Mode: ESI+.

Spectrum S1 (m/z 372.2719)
ABUNDANT [>50%]:
319.229 [C20H31O3+ (loss of 2 H2O + NH3)]
LESS ABUNDANT [10-50%]:
161.132 [C12H17+], 255.213 [C19H27+], 273.208 [C15H29O4+ (loss of C5H9NO)], 283.204 [C20H27O+ (loss of H11NO4)], 301.220, 320.229
LOW ABUNDANCE [<10%]:
123.120, 135.124, 163.114
Result: Best ion formula, uncertain: C20H38NO5+. Estimated probability 0.84. Elutes at 508 s.
Possible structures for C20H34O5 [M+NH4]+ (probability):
PGD1, CCCCCC(O)C=CC1C(=O)CC(O)C1CCCCCCC(=O)O: 11%
something else: 89%

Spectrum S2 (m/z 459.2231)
ABUNDANT [>50%]:
211.168 [C13H23O2+]
LESS ABUNDANT [10-50%]:
109.103 [C8H13+], 119.083, 135.117 [C10H15+], 175.148 [C13H19+], 193.159 [C13H21O+], 212.170
LOW ABUNDANCE [<10%]:
136.120, 137.096 [C9H13O+], 176.150
Result: [M+H]+ of C22H34O10; a weak lead is CC1=CC(=O)CC(C)(C)C1CCC(C)OC1OC(COC(=O)CC(=O)O)C(O)C(O)C1O or something close to it. Class: Fatty Acyls. Estimated probability 0.68. Elutes at 456 s.
Possible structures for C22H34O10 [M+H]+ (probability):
CC1=CC(=O)CC(C)(C)C1CCC(C)OC1OC(COC(=O)CC(=O)O)C(O)C(O)C1O: 68%
something else: 32%

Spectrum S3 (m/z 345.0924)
ABUNDANT [>50%]:
345.097 [precursor]
LESS ABUNDANT [10-50%]:
287.055 [C15H11O6+ (loss of C3H6O)], 311.056 [C17H11O6+ (loss of CH6O)], 312.063, 329.066 [C17H13O7+ (loss of CH4)], 330.074
LOW ABUNDANCE [<10%]:
284.066, 295.060 [C17H11O5+ (loss of CH6O2)], 313.066, 315.049 [C16H11O7+ (loss of C2H6)]
Result: Best ion formula, uncertain: C18H17O7+. Estimated probability 0.80. Elutes at 685 s.

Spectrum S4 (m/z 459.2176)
ABUNDANT [>50%]:
135.116 [C10H15+], 211.169 [C13H23O2+]
LESS ABUNDANT [10-50%]:
109.102 [C8H13+], 119.087, 133.102 [C10H13+], 137.098, 175.150, 191.144 [C13H19O+], 193.161, 212.169
Result: [M+H]+ of C22H34O10; a weak lead is CC1=CC(=O)CC(C)(C)C1CCC(C)OC1OC(COC(=O)CC(=O)O)C(O)C(O)C1O or something close to it. Class: Fatty Acyls. Estimated probability 0.66. Elutes at 449 s.
Possible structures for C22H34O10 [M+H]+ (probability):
CC1=CC(=O)CC(C)(C)C1CCC(C)OC1OC(COC(=O)CC(=O)O)C(O)C(O)C1O: 66%
something else: 34%

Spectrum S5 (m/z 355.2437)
ABUNDANT [>50%]:
81.069 [C6H9+], 93.070 [C7H9+], 95.086 [C7H11+], 107.085 [C8H11+], 109.100 [C8H13+], 121.101 [C9H13+], 135.116 [C10H15+], 147.116 [C11H15+], 175.149 [C13H19+], 301.216 [C20H29O2+ (loss of 3 H2O)]
Result: Best ion formula, uncertain: C20H35O5+. Estimated probability 0.80. Elutes at 628 s.

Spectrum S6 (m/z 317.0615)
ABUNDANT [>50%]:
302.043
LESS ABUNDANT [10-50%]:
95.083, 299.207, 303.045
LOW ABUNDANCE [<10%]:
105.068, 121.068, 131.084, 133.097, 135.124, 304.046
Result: Best ion formula, uncertain: C16H13O7+. This scan alone may not settle the call. Estimated probability 0.71. Elutes at 518 s.

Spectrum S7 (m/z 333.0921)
ABUNDANT [>50%]:
197.045 [C9H9O5+]
LESS ABUNDANT [10-50%]:
163.038 [C9H7O3+], 182.023
LOW ABUNDANCE [<10%]:
136.015, 198.050, 333.096 [precursor]
Result: Best ion formula, uncertain: C17H17O7+. Estimated probability 0.77. Elutes at 561 s.
Possible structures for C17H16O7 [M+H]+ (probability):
COc1c(O)cc2c(c1OC)OC(c1cc(O)ccc1O)CC2=O: 8%
Dioclein, COc1cc2c(c(O)c1OC)C(=O)CC(c1cc(O)ccc1O)O2: 8%
5,2',5'-trihydroxy-7,8-dimethoxyflavanone, COc1cc(O)c2c(c1OC)OC(c1cc(O)ccc1O)CC2=O: 4%
CCOc1c(O)cc2c(c1O)C(=O)CC(c1cccc(O)c1O)O2: 3%
something else: 77%

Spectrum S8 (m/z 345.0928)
ABUNDANT [>50%]:
345.097 [precursor]
LESS ABUNDANT [10-50%]:
287.056 [C15H11O6+ (loss of C3H6O)], 311.055 [C17H11O6+ (loss of CH6O)], 312.063, 329.066 [C17H13O7+ (loss of CH4)], 330.074
LOW ABUNDANCE [<10%]:
284.066, 295.061 [C17H11O5+ (loss of CH6O2)], 313.067, 315.050 [C16H11O7+ (loss of C2H6)]
Result: Best ion formula, uncertain: C18H17O7+. Estimated probability 0.80. Elutes at 686 s.

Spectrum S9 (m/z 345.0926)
ABUNDANT [>50%]:
345.097 [precursor]
LESS ABUNDANT [10-50%]:
287.056 [C15H11O6+ (loss of C3H6O)], 312.062, 329.066 [C17H13O7+ (loss of CH4)], 330.073
LOW ABUNDANCE [<10%]:
284.069, 295.060 [C17H11O5+ (loss of CH6O2)], 311.055 [C17H11O6+ (loss of CH6O)], 313.067, 315.050 [C16H11O7+ (loss of C2H6)]
Result: Best ion formula, uncertain: C18H17O7+. Estimated probability 0.80. Elutes at 688 s.

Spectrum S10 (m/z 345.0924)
ABUNDANT [>50%]:
345.097 [precursor]
LESS ABUNDANT [10-50%]:
287.051, 312.063, 329.068 [C17H13O7+ (loss of CH4)], 330.073
LOW ABUNDANCE [<10%]:
284.064, 295.063, 311.057 [C17H11O6+ (loss of CH6O)], 313.070 [C17H13O6+ (loss of CH4O)], 315.048 [C16H11O7+ (loss of C2H6)]
Result: Best ion formula, uncertain: C18H17O7+. Estimated probability 0.80. Elutes at 684 s.

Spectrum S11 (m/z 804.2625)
ABUNDANT [>50%]:
309.097 [C15H17O7+]
LESS ABUNDANT [10-50%]:
163.038 [C9H7O3+], 291.085 [C15H15O6+], 310.101
LOW ABUNDANCE [<10%]:
292.088
Result: Best ion formula, uncertain: C34H46NO21+. Estimated probability 0.78. Elutes at 473 s.

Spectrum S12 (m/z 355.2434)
ABUNDANT [>50%]:
81.071 [C6H9+], 93.070 [C7H9+], 95.085 [C7H11+], 107.086 [C8H11+], 109.100 [C8H13+], 121.101 [C9H13+], 149.132 [C11H17+], 175.148 [C13H19+], 255.211 [C19H27+], 301.217 [C20H29O2+ (loss of 3 H2O)]
Result: Best ion formula, uncertain: C20H35O5+. This scan alone may not settle the call. Estimated probability 0.77. Elutes at 629 s.

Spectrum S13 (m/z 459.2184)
ABUNDANT [>50%]:
211.170 [C13H23O2+]
LESS ABUNDANT [10-50%]:
109.100 [C8H13+], 127.038 [C6H7O3+], 133.101 [C10H13+], 135.116 [C10H15+], 137.096 [C9H13O+], 175.146, 191.142 [C13H19O+], 193.159 [C13H21O+], 212.171
Result: [M+H]+ of C22H34O10; a weak lead is CC1=CC(=O)CC(C)(C)C1CCC(C)OC1OC(COC(=O)CC(=O)O)C(O)C(O)C1O or something close to it. Class: Fatty Acyls. Estimated probability 0.66. Elutes at 450 s.
Possible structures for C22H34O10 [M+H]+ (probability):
CC1=CC(=O)CC(C)(C)C1CCC(C)OC1OC(COC(=O)CC(=O)O)C(O)C(O)C1O: 66%
something else: 34%

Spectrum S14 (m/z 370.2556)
ABUNDANT [>50%]:
95.086 [C7H11+], 175.149 [C13H19+]
LESS ABUNDANT [10-50%]:
93.072, 107.084 [C8H11+], 119.084 [C9H11+], 121.101 [C9H13+], 135.117 [C10H15+], 149.133 [C11H17+], 193.159 [C13H21O+], 317.211 [C20H29O3+ (loss of 2 H2O + NH3)]
Result: Best ion formula, uncertain: C20H36NO5+. Estimated probability 0.54. Elutes at 663 s.

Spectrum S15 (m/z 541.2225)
ABUNDANT [>50%]:
121.101 [C9H13+], 149.096 [C10H13O+], 177.053 [C10H9O3+]
LESS ABUNDANT [10-50%]:
107.083, 122.103, 145.047, 167.107 [C10H15O2+], 195.063 [C10H11O4+], 311.157, 312.158
Result: The ion is C26H37O12+. This scan alone may not settle the call. Estimated probability 0.91. Elutes at 411 s.

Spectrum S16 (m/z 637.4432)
ABUNDANT [>50%]:
301.216 [C20H29O2+], 319.229 [C20H31O3+]
LESS ABUNDANT [10-50%]:
99.043 [C5H7O2+], 265.193 [C20H25+], 283.206 [C20H27O+], 320.227
LOW ABUNDANCE [<10%]:
123.115 [C9H15+], 273.226, 284.214, 302.218
Result: Best ion formula, uncertain: C40H61O6+. Estimated probability 0.87. Elutes at 658 s.

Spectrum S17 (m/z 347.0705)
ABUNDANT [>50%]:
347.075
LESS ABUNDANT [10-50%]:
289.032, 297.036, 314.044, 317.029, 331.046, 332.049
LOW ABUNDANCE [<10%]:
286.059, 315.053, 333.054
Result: Likely metal adduct ion. Estimated probability 0.75. Elutes at 527 s.

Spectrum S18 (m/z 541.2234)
ABUNDANT [>50%]:
121.101 [C9H13+]
LESS ABUNDANT [10-50%]:
123.117 [C9H15+], 149.096 [C10H13O+], 167.107 [C10H15O2+], 177.057, 178.059, 195.061, 311.151 [C16H23O6+]
LOW ABUNDANCE [<10%]:
293.138 [C16H21O5+], 343.153 [C20H23O5+]
Result: The ion is C26H37O12+. This scan alone may not settle the call. Estimated probability 0.91. Elutes at 413 s.

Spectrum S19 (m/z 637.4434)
ABUNDANT [>50%]:
301.216 [C20H29O2+], 319.227 [C20H31O3+]
LESS ABUNDANT [10-50%]:
273.220 [C19H29O+], 283.206 [C20H27O+], 302.221, 320.229
LOW ABUNDANCE [<10%]:
99.044 [C5H7O2+], 107.087 [C8H11+], 121.100 [C9H13+], 255.211 [C19H27+]
Result: Best ion formula, uncertain: C40H61O6+. This scan alone may not settle the call. Estimated probability 0.85. Elutes at 657 s.

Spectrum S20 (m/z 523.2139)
ABUNDANT [>50%]:
121.101 [C9H13+], 149.096 [C10H13O+]
LESS ABUNDANT [10-50%]:
93.070 [C7H9+], 107.085 [C8H11+], 150.100, 167.105 [C10H15O2+], 177.058, 195.067, 293.135 [C16H21O5+], 311.148 [C16H23O6+]
Result: Best ion formula, uncertain: C26H35O11+. Another ion of the same compound would help confirm this. Estimated probability 0.89. Elutes at 412 s.

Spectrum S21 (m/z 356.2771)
ABUNDANT [>50%]:
81.069 [C6H9+], 95.086 [C7H11+], 109.101 [C8H13+], 121.104, 135.118 [C10H15+], 149.132 [C11H17+]
LESS ABUNDANT [10-50%]:
107.086 [C8H11+], 161.131 [C12H17+], 257.228 [C19H29+ (loss of CH9NO4)], 303.229 [C20H31O2+ (loss of 2 H2O + NH3)]
Result: Ion C20H38NO4+, likely [M+NH4]+ of C20H34O4; structure open. Estimated probability 0.88. Elutes at 645 s.

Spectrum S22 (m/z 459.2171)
ABUNDANT [>50%]:
211.169 [C13H23O2+]
LESS ABUNDANT [10-50%]:
109.100 [C8H13+], 119.084 [C9H11+], 133.100 [C10H13+], 135.116 [C10H15+], 137.099, 175.149 [C13H19+], 193.161 [C13H21O+], 212.172
LOW ABUNDANCE [<10%]:
151.144
Result: [M+H]+ of C22H34O10; a weak lead is CC1=CC(=O)CC(C)(C)C1CCC(C)OC1OC(COC(=O)CC(=O)O)C(O)C(O)C1O or something close to it. Class: Fatty Acyls. Estimated probability 0.68. Elutes at 455 s.
Possible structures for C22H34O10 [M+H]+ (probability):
CC1=CC(=O)CC(C)(C)C1CCC(C)OC1OC(COC(=O)CC(=O)O)C(O)C(O)C1O: 68%
something else: 32%

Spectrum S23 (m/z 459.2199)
ABUNDANT [>50%]:
211.169 [C13H23O2+]
LESS ABUNDANT [10-50%]:
109.102 [C8H13+], 133.101 [C10H13+], 134.101, 135.115 [C10H15+], 137.094, 175.146 [C13H19+], 191.145 [C13H19O+], 193.159 [C13H21O+], 212.176
Result: [M+H]+ of C22H34O10; a weak lead is CC1=CC(=O)CC(C)(C)C1CCC(C)OC1OC(COC(=O)CC(=O)O)C(O)C(O)C1O or something close to it. Class: Fatty Acyls. Estimated probability 0.66. Elutes at 454 s.
Possible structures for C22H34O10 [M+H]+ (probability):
CC1=CC(=O)CC(C)(C)C1CCC(C)OC1OC(COC(=O)CC(=O)O)C(O)C(O)C1O: 66%
something else: 34%

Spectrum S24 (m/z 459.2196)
ABUNDANT [>50%]:
211.169 [C13H23O2+]
LESS ABUNDANT [10-50%]:
109.101 [C8H13+], 119.085 [C9H11+], 133.102 [C10H13+], 135.117 [C10H15+], 137.096 [C9H13O+], 175.146 [C13H19+], 191.141 [C13H19O+], 193.158 [C13H21O+], 212.174
Result: [M+H]+ of C22H34O10; a weak lead is CC1=CC(=O)CC(C)(C)C1CCC(C)OC1OC(COC(=O)CC(=O)O)C(O)C(O)C1O or something close to it. Class: Fatty Acyls. Estimated probability 0.66. Elutes at 451 s.
Possible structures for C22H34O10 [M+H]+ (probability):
CC1=CC(=O)CC(C)(C)C1CCC(C)OC1OC(COC(=O)CC(=O)O)C(O)C(O)C1O: 66%
something else: 34%

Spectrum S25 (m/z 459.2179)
ABUNDANT [>50%]:
211.168 [C13H23O2+]
LESS ABUNDANT [10-50%]:
109.102 [C8H13+], 119.088, 135.117 [C10H15+], 175.150 [C13H19+], 193.159 [C13H21O+]
LOW ABUNDANCE [<10%]:
95.085 [C7H11+], 137.096 [C9H13O+], 194.163, 212.175
Result: [M+H]+ of C22H34O10; a weak lead is CC1=CC(=O)CC(C)(C)C1CCC(C)OC1OC(COC(=O)CC(=O)O)C(O)C(O)C1O or something close to it. Class: Fatty Acyls. Estimated probability 0.68. Elutes at 457 s.
Possible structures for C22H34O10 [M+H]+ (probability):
CC1=CC(=O)CC(C)(C)C1CCC(C)OC1OC(COC(=O)CC(=O)O)C(O)C(O)C1O: 68%
something else: 32%

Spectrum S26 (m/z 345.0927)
ABUNDANT [>50%]:
345.097 [precursor]
LESS ABUNDANT [10-50%]:
287.055 [C15H11O6+ (loss of C3H6O)], 311.056 [C17H11O6+ (loss of CH6O)], 312.062, 329.066 [C17H13O7+ (loss of CH4)], 330.073
LOW ABUNDANCE [<10%]:
284.067, 295.060 [C17H11O5+ (loss of CH6O2)], 313.066, 315.049 [C16H11O7+ (loss of C2H6)]
Result: Best ion formula, uncertain: C18H17O7+. Estimated probability 0.80. Elutes at 687 s.

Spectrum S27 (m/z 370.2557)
ABUNDANT [>50%]:
95.086 [C7H11+], 107.086 [C8H11+], 121.100 [C9H13+], 303.230
LESS ABUNDANT [10-50%]:
81.070 [C6H9+], 109.102 [C8H13+], 123.118 [C9H15+], 135.115 [C10H15+], 175.152, 317.210 [C20H29O3+ (loss of 2 H2O + NH3)]
Result: Best ion formula, uncertain: C20H36NO5+. Estimated probability 0.54. Elutes at 661 s.

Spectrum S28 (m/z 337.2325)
ABUNDANT [>50%]:
81.070 [C6H9+], 93.070 [C7H9+], 95.086 [C7H11+], 107.085 [C8H11+], 109.101 [C8H13+], 121.101 [C9H13+], 135.115 [C10H15+], 137.095 [C9H13O+], 159.115 [C12H15+]
LESS ABUNDANT [10-50%]:
119.086 [C9H11+]
Result: The ion is C20H33O4+. This scan alone may not settle the call. Estimated probability 0.97. Elutes at 654 s.

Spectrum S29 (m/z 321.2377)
ABUNDANT [>50%]:
81.070 [C6H9+], 95.087 [C7H11+], 107.085 [C8H11+], 121.100, 133.101 [C10H13+], 135.117 [C10H15+], 147.115, 149.134 [C11H17+], 161.132, 303.233
Result: Best ion formula, uncertain: C18H34NaO3+. This spectrum alone may not be enough to confirm it. Estimated probability 0.50. Elutes at 581 s.

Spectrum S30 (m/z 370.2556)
ABUNDANT [>50%]:
95.086 [C7H11+], 107.084 [C8H11+], 303.232
LESS ABUNDANT [10-50%]:
81.070 [C6H9+], 93.070 [C7H9+], 109.101 [C8H13+], 121.102 [C9H13+], 123.115 [C9H15+], 135.117 [C10H15+], 175.148 [C13H19+]
Result: Best ion formula, uncertain: C20H36NO5+. Estimated probability 0.54. Elutes at 662 s.

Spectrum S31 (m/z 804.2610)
ABUNDANT [>50%]:
309.096 [C15H17O7+]
LESS ABUNDANT [10-50%]:
291.086 [C15H15O6+], 310.100
LOW ABUNDANCE [<10%]:
163.037 [C9H7O3+], 292.091, 310.146
Result: Best ion formula, uncertain: C34H46NO21+. Estimated probability 0.78. Elutes at 474 s.

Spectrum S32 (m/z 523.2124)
ABUNDANT [>50%]:
121.102 [C9H13+], 149.095 [C10H13O+]
LESS ABUNDANT [10-50%]:
93.071 [C7H9+], 107.088, 127.040 [C6H7O3+], 167.106 [C10H15O2+], 177.055 [C10H9O3+], 195.063 [C10H11O4+], 293.136 [C16H21O5+], 311.150 [C16H23O6+]
Result: Best ion formula, uncertain: C26H35O11+. Estimated probability 0.88. Elutes at 413 s.

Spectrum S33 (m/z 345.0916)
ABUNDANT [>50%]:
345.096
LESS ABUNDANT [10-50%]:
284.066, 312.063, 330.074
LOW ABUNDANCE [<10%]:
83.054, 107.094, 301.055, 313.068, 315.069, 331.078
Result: Best ion formula, uncertain: C18H17O7+. Estimated probability 0.80. Elutes at 666 s.
Possible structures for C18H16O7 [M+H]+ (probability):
Nevadensin, COc1ccc(-c2cc(=O)c3c(O)c(OC)c(O)c(OC)c3o2)cc1: 6%
COc1cccc(-c2oc3cc(O)cc(O)c3c(=O)c2OC)c1OC: 4%
something else: 90%

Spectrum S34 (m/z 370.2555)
ABUNDANT [>50%]:
95.086 [C7H11+]
LESS ABUNDANT [10-50%]:
107.086 [C8H11+], 109.098, 119.084 [C9H11+], 121.102 [C9H13+], 133.099 [C10H13+], 193.158 [C13H21O+], 275.201 [C18H27O2+ (loss of C2H9NO3)], 299.203 [C20H27O2+ (loss of H9NO3)], 317.212 [C20H29O3+ (loss of 2 H2O + NH3)]
Result: Best ion formula, uncertain: C20H36NO5+. Estimated probability 0.54. Elutes at 663 s.

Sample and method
Source: Eremophila fraseri
MS platform: micrOTOF-Q II
Material: leaf extract
Setting: eremean
Phylogenetic clade: h11
Study: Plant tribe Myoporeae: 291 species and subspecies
